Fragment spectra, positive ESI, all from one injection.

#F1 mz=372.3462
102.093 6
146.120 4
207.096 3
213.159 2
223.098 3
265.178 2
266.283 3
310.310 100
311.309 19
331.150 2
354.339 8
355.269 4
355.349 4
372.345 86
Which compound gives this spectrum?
Ion C22H46NO3+, likely [M+H]+ of C22H45NO3; structure open. Retention time: 328 s.
Peak assignments: 372.345 C22H46NO3+ precursor | 310.310 C20H40NO+

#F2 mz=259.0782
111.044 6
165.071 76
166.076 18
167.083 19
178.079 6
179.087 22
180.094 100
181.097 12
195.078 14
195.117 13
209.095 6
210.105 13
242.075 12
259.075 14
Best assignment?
Tentative composition C15H15O2S+. Retention time: 331 s.
Peak assignments: 209.095 C15H13O+ | 195.117 C15H15+ | 195.078 C14H11O+ | 165.071 C13H9+ | 111.044 C6H7O2+

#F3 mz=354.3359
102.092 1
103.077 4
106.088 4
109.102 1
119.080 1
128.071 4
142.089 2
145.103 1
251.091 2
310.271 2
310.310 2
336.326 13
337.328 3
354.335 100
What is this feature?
Tentative composition C22H44NO2+. Retention time: 332 s.
Peak assignments: 354.335 C22H44NO2+ precursor | 336.326 C22H42NO+ | 310.310 C20H40NO+ | 310.271 C19H36NO2+ | 128.071 C6H10NO2+ | 109.102 C8H13+ | 102.092 C5H12NO+

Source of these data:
Source given for the study: animalia
Mass spectrometer: maXis
Preparation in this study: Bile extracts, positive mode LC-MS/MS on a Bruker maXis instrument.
Material: bile
Method: positive mode LC-MS/MS, maXis
Data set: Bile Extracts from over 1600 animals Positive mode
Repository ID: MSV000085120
